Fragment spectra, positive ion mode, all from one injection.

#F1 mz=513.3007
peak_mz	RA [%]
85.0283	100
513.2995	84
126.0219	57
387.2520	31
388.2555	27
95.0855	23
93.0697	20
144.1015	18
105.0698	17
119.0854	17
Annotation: Best ion formula, uncertain: C26H45N2O6S+. Another ion of the same compound would help confirm this. (p = 0.67). RT = 321 s.
Annotated peaks: 513.2995 C26H45N2O6S+ precursor; 387.2520 C24H35O4+ (C2H10N2O2S lost); 144.1015 C7H14NO2+; 126.0219 C2H8NO3S+; 119.0854 C9H11+; 105.0698 C8H9+; 95.0855 C7H11+; 93.0697 C7H9+; 85.0283 C4H5O2+

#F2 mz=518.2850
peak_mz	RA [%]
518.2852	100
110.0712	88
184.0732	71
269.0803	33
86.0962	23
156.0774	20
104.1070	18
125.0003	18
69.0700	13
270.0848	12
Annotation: Tentative formulas, best first: C27H40N3O7+, score 0.33. By mass alone: 110.0712 C5H8N3+, 104.1070 C5H14NO+, 86.0962 C5H12N+, 69.0700 C5H9+. Often a marker: 110.0712 (histidine immonium), 104.1070 (choline); isomers are possible. RT = 297 s

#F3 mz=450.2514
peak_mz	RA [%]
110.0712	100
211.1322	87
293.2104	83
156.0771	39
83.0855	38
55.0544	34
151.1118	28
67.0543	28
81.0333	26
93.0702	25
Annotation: Best ion formula, uncertain: C21H40NO7S+. Another ion of the same compound would help confirm this. (p = 0.68). RT = 303 s.
Annotated peaks: 293.2104 C18H29O3+ (C3H11NO4S lost); 211.1322 C12H19O3+; 151.1118 C10H15O+; 93.0702 C7H9+; 83.0855 C6H11+; 81.0333 C5H5O+; 67.0543 C5H7+; 55.0544 C4H7+

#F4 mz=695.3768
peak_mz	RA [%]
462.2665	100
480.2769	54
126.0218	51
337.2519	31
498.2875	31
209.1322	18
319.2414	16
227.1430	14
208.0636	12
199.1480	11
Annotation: Composition C32H59N2O12S+; not identified further. Class: Steroids and steroid derivatives. (p = 0.92). RT = 311 s.
Annotated peaks: 498.2875 C26H44NO6S+ (C6H15NO6 lost); 227.1430 C16H19O+; 208.0636 C7H14NO4S+; 199.1480 C15H19+; 126.0218 C2H8NO3S+

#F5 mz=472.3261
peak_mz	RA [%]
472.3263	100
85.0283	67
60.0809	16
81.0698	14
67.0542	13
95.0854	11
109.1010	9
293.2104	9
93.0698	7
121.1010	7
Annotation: Ion C25H46NO7+, likely [M+H]+ of C25H45NO7; structure open. Class: Fatty Acyls. (p = 0.96). RT = 321 s.
Annotated peaks: 472.3263 C25H46NO7+ precursor; 293.2104 C18H29O3+ (C7H17NO4 lost); 121.1010 C9H13+; 109.1010 C8H13+; 95.0854 C7H11+; 93.0698 C7H9+; 85.0283 C4H5O2+; 81.0698 C6H9+; 67.0542 C5H7+; 60.0809 C3H10N+

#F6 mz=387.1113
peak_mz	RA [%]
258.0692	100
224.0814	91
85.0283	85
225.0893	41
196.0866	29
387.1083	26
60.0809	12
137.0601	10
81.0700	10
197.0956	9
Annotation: Best ion formula, uncertain: C18H19N4O4S+. (p = 0.54). RT = 315 s.
Annotated peaks: 387.1083 C18H19N4O4S+ precursor; 258.0692 C13H12N3OS+ (C5H7NO3 lost); 224.0814 C13H10N3O+ (C5H9NO3S lost); 196.0866 C12H10N3+ (C6H9NO4S lost); 137.0601 C8H9O2+; 85.0283 C4H5O2+; 81.0700 C6H9+; 60.0809 C3H10N+

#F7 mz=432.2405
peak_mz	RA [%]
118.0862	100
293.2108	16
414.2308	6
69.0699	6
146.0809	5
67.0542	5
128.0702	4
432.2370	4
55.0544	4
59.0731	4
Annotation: Best ion formula, uncertain: C21H38NO6S+. (p = 0.64). RT = 298 s.
Annotated peaks: 432.2370 C21H38NO6S+ precursor; 414.2308 C21H36NO5S+ (H2O lost); 293.2108 C18H29O3+ (C3H9NO3S lost); 146.0809 C6H12NO3+; 128.0702 C6H10NO2+; 118.0862 C5H12NO2+; 69.0699 C5H9+; 67.0542 C5H7+; 55.0544 C4H7+

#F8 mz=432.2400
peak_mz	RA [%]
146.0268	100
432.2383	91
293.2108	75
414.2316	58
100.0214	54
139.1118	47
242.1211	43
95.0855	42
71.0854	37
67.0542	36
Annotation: Tentative formulas, best first: C21H38NO6S+, score 0.64. The first would be C21H37NO6S as [M+H]+. If C21H38NO6S+: main product ions: 414.2316 C21H36NO5S+, 293.2108 C18H29O3+, 242.1211 C12H20NO2S+, 146.0268 C5H8NO2S+, 139.1118 C9H15O+, 100.0214 C4H6NS+, 95.0855 C7H11+, 71.0854 C5H11+, 67.0542 C5H7+. RT = 320 s

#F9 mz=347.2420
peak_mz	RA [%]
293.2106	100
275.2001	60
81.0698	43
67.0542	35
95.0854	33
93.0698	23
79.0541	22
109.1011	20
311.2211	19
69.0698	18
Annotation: Ion C18H35O6+, likely [M+H]+ of C18H34O6; structure open. Class: Fatty Acyls. (p = 0.98). RT = 321 s.
Candidates for C18H34O6 [M+H]+, with the chance of each: Phloionic acid, O=C(O)CCCCCCCC(O)C(O)CCCCCCCC(=O)O (0.30); other (0.70)
Annotated peaks: 311.2211 C18H31O4+ (2 H2O lost); 293.2106 C18H29O3+ (3 H2O lost); 275.2001 C18H27O2+ (H8O4 lost); 109.1011 C8H13+; 95.0854 C7H11+; 93.0698 C7H9+; 81.0698 C6H9+; 79.0541 C6H7+; 69.0698 C5H9+; 67.0542 C5H7+

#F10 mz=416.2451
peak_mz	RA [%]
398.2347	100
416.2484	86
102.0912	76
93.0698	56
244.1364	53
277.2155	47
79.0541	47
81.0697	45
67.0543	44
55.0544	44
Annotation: Tentative formulas, best first: C21H38NO5S+, score 0.88. The first would be C21H37NO5S as [M+H]+. If C21H38NO5S+: peaks explained: 398.2347 C21H36NO4S+, 277.2155 C18H29O2+, 244.1364 C12H22NO2S+, 102.0912 C5H12NO+, 93.0698 C7H9+, 81.0697 C6H9+, 79.0541 C6H7+, 67.0543 C5H7+, 55.0544 C4H7+. Losses from the precursor: H2O to 398.2347. RT = 305 s

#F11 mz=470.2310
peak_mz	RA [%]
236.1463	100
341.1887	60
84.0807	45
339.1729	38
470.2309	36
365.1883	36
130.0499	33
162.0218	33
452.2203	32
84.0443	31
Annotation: Best ion formula, uncertain: C22H36N3O6S+. Class: Carboxylic acids and derivatives. (p = 0.69). RT = 323 s.
Annotated peaks: 470.2309 C22H36N3O6S+ precursor; 452.2203 C22H34N3O5S+ (H2O lost); 365.1883 C19H29N2O3S+ (C3H7NO3 lost); 341.1887 C17H29N2O3S+ (C5H7NO3 lost); 339.1729 C17H27N2O3S+ (C5H9NO3 lost); 236.1463 C14H22NS+; 162.0218 C5H8NO3S+; 130.0499 C5H8NO3+; 84.0807 C5H10N+; 84.0443 C4H6NO+

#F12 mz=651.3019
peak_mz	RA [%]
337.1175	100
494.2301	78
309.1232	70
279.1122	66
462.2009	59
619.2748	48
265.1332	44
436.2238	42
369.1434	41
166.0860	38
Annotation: Ion C34H43N4O9+, likely [M+H]+ of C34H42N4O9; structure open. (p = 0.78). RT = 295 s.
Annotated peaks: 619.2748 C33H39N4O8+ (CH4O lost); 494.2301 C29H34O7+•; 462.2009 C26H28N3O5+ (C8H15NO4 lost); 369.1434 C20H21N2O5+; 337.1175 C19H17N2O4+; 309.1232 C18H17N2O3+; 279.1122 C17H15N2O2+; 265.1332 C17H17N2O+; 166.0860 C9H12NO2+

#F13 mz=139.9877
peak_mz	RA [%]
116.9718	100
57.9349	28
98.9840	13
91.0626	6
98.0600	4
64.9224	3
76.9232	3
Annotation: Likely inorganic or metal-containing ion. (p = 0.80). RT = 320 s

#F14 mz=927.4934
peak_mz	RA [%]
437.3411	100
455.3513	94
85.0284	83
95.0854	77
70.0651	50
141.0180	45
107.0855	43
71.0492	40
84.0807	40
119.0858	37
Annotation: By mass alone: 141.0180 C6H5O4+, 119.0858 C9H11+, 107.0855 C8H11+, 95.0854 C7H11+, 85.0284 C4H5O2+, 84.0807 C5H10N+, 71.0492 C4H7O+, 70.0651 C4H8N+. Often a marker: 84.0807 (lysine or pipecolate immonium), 70.0651 (proline immonium); isomers are possible. RT = 324 s

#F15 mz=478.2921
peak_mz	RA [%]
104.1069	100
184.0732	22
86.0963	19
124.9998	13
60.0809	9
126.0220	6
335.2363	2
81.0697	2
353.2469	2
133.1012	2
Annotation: Ion C23H45NO7P+, likely [M+H]+ of C23H44NO7P; structure open. Class: Glycerophospholipids. (p = 0.85). RT = 317 s.
Annotated peaks: 184.0732 C5H15NO4P+; 124.9998 C2H6O4P+; 104.1069 C5H14NO+; 86.0963 C5H12N+; 60.0809 C3H10N+

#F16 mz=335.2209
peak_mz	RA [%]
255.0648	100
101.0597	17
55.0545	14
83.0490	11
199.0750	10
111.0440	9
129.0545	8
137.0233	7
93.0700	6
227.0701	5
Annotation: Composition C20H31O4+; not identified further. Much of the strong signal is not assigned to this ion. RT = 307 s

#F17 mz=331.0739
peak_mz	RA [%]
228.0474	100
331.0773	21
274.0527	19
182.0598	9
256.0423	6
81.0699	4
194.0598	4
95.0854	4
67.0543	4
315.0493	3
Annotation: Tentative formulas, best first: C16H15N2O4S+, score 0.63. The first would be C16H14N2O4S as [M+H]+. If C16H15N2O4S+: fragment formulas: 274.0527 C14H12NO3S+, 256.0423 C14H10NO2S+, 228.0474 C13H10NOS+, 194.0598 C13H8NO+, 182.0598 C12H8NO+, 81.0699 C6H9+. RT = 320 s

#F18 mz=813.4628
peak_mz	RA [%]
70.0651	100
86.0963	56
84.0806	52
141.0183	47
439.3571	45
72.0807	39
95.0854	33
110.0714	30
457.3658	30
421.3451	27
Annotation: By mass alone: 141.0183 C6H5O4+, 110.0714 C5H8N3+, 95.0854 C7H11+, 86.0963 C5H12N+, 84.0806 C5H10N+, 72.0807 C4H10N+, 70.0651 C4H8N+. Often a marker: 110.0714 (histidine immonium), 84.0806 (lysine or pipecolate immonium), 70.0651 (proline immonium); isomers are possible. RT = 312 s

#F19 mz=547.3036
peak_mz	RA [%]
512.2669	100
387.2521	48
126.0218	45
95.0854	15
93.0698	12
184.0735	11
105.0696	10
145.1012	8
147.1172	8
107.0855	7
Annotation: Best ion formula, uncertain: C26H47N2O8S+. Another ion of the same compound would help confirm this. (p = 0.88). RT = 323 s.
Annotated peaks: 512.2669 C26H42NO7S+ (H2O + NH3 lost); 387.2521 C24H35O4+ (C2H12N2O4S lost); 184.0735 C9H12O4+•; 147.1172 C11H15+; 145.1012 C11H13+; 126.0218 C2H8NO3S+; 107.0855 C8H11+; 105.0696 C8H9+; 95.0854 C7H11+; 93.0698 C7H9+

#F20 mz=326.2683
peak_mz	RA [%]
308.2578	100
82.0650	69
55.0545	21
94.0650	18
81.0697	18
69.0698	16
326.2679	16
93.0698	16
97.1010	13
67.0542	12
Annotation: A weak lead: SPB 19:3;O3, C19H35NO3, [M+H]+. (p = 0.75). RT = 300 s.
Annotated peaks: 326.2679 C19H36NO3+ precursor; 308.2578 C19H34NO2+ (H2O lost); 97.1010 C7H13+; 94.0650 C6H8N+; 93.0698 C7H9+; 82.0650 C5H8N+; 81.0697 C6H9+; 69.0698 C5H9+; 67.0542 C5H7+; 55.0545 C4H7+

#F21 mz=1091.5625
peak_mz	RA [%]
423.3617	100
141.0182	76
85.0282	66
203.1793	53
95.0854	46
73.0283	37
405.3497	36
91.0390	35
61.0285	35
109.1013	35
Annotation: By mass alone: 141.0182 C6H5O4+, 109.1013 C8H13+, 95.0854 C7H11+, 91.0390 C3H7O3+, 85.0282 C4H5O2+, 73.0283 C3H5O2+, 61.0285 C2H5O2+. RT = 304 s

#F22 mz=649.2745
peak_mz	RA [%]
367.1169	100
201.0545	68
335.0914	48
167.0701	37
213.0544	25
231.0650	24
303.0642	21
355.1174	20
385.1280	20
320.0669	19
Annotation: Ion C35H41N2O10+, likely [M+H]+ of C35H40N2O10; structure open. (p = 0.82). RT = 306 s.
Candidates for C35H40N2O10 [M+H]+, with the chance of each: COc1cc(C=CC(=O)NCCCCNC(=O)C=Cc2cc(OC)c3c(c2)C(CO)C(c2cc(OC)c(O)c(OC)c2)O3)ccc1O (in silico) (0.10); other (0.90)
Annotated peaks: 385.1280 C21H21O7+; 367.1169 C21H19O6+; 355.1174 C20H19O6+; 335.0914 C20H15O5+; 320.0669 C19H12O5+•; 303.0642 C19H11O4+; 231.0650 C13H11O4+; 213.0544 C13H9O3+; 201.0545 C12H9O3+; 167.0701 C9H11O3+

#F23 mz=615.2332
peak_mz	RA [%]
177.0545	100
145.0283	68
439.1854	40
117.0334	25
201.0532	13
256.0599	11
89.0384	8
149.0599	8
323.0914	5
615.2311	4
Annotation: Best ion formula, uncertain: C34H35N2O9+. (p = 0.78). RT = 319 s.
Annotated peaks: 615.2311 C34H35N2O9+ precursor; 439.1854 C24H27N2O6+ (C10H8O3 lost); 323.0914 C19H15O5+; 256.0599 C14H10NO4+; 177.0545 C10H9O3+; 149.0599 C9H9O2+; 145.0283 C9H5O2+; 117.0334 C8H5O+; 89.0384 C7H5+

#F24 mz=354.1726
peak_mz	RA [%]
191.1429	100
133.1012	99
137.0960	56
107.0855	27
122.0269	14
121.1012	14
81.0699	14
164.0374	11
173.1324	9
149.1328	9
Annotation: Ion C18H28NO4S+, likely [M+H]+ of C18H27NO4S; structure open. (p = 0.83). RT = 323 s.
Annotated peaks: 191.1429 C13H19O+ (C5H9NO3S lost); 173.1324 C13H17+ (C5H11NO4S lost); 164.0374 C5H10NO3S+ (C13H18O lost); 149.1328 C11H17+; 137.0960 C9H13O+; 133.1012 C10H13+; 122.0269 C3H8NO2S+; 121.1012 C9H13+; 107.0855 C8H11+; 81.0699 C6H9+

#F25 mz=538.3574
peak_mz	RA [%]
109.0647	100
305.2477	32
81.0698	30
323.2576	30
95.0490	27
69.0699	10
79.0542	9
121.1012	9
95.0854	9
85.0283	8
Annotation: By mass alone: 121.1012 C9H13+, 109.0647 C7H9O+, 95.0854 C7H11+, 95.0490 C6H7O+, 85.0283 C4H5O2+, 81.0698 C6H9+, 79.0542 C6H7+, 69.0699 C5H9+. RT = 298 s

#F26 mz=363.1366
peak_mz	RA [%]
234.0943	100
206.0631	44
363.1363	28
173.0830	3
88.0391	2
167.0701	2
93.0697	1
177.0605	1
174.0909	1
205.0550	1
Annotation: Best ion formula, uncertain: C18H23N2O4S+. (p = 0.82). RT = 317 s.
Annotated peaks: 363.1363 C18H23N2O4S+ precursor; 234.0943 C13H16NOS+ (C5H7NO3 lost); 206.0631 C11H12NOS+ (C7H11NO3 lost)

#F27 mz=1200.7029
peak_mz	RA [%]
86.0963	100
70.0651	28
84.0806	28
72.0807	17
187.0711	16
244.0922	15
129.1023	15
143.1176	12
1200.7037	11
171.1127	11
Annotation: By mass alone: 171.1127 C8H15N2O2+, 143.1176 C7H15N2O+, 129.1023 C6H13N2O+, 86.0963 C5H12N+, 84.0806 C5H10N+, 72.0807 C4H10N+, 70.0651 C4H8N+. Often a marker: 86.0963 (leucine or isoleucine immonium), 84.0806 (lysine or pipecolate immonium), 70.0651 (proline immonium); isomers are possible. RT = 300 s

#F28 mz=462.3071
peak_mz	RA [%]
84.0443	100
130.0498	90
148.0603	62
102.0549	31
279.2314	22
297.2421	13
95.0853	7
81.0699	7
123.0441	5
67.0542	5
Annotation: Ion C23H44NO8+, likely [M+H]+ of C23H43NO8; structure open. (p = 0.79). RT = 297 s.
Candidates for C23H43NO8 [M+H]+, with the chance of each: O=C(O)CCC(NC(=O)CCCCCCCC(O)C(O)CCCCCCCCO)C(=O)O (in silico) (0.15); other (0.85)
Annotated peaks: 297.2421 C18H33O3+ (C5H11NO5 lost); 279.2314 C18H31O2+ (C5H13NO6 lost); 148.0603 C5H10NO4+; 130.0498 C5H8NO3+; 123.0441 C7H7O2+; 102.0549 C4H8NO2+; 95.0853 C7H11+; 84.0443 C4H6NO+; 81.0699 C6H9+; 67.0542 C5H7+

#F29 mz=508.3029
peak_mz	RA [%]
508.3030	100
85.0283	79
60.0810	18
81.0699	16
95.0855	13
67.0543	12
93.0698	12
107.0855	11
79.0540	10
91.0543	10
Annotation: Tentative formulas, best first: C24H47NO8P+, score 0.40. By mass alone: 107.0855 C8H11+, 95.0855 C7H11+, 93.0698 C7H9+, 91.0543 C7H7+, 85.0283 C4H5O2+, 81.0699 C6H9+, 79.0540 C6H7+, 67.0543 C5H7+, 60.0810 C3H10N+. Often a marker: 85.0283 (the acylcarnitine marker); isomers are possible. RT = 321 s

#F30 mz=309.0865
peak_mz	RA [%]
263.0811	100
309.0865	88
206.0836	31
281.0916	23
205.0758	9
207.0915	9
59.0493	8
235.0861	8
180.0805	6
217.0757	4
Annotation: [M+H]+ of C17H12N2O4, probably Flazin, O=C(O)c1cc2c([nH]c3ccccc32)c(-c2ccc(CO)o2)n1. Class: Harmala alkaloids. (p = 0.71). RT = 298 s.
Candidates for C17H12N2O4 [M+H]+, with the chance of each: Flazin, O=C(O)c1cc2c([nH]c3ccccc32)c(-c2ccc(CO)o2)n1 (0.71); other (0.29)
Annotated peaks: 309.0865 C17H13N2O4+ precursor; 281.0916 C16H13N2O3+ (CO lost); 263.0811 C16H11N2O2+ (CH2O2 lost); 235.0861 C15H11N2O+ (C2H2O3 lost); 217.0757 C15H9N2+ (C2H4O4 lost); 207.0915 C14H11N2+ (C3H2O4 lost); 206.0836 C14H10N2+•; 205.0758 C14H9N2+ (C3H4O4 lost); 180.0805 C13H10N+ (C4H3NO4 lost)

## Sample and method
Species: Mus musculus
Instrument: Q Exactive
This injection: extract: 70% methanol; material: cecum
Project: BAAT knockout mouse metabolome
Accession: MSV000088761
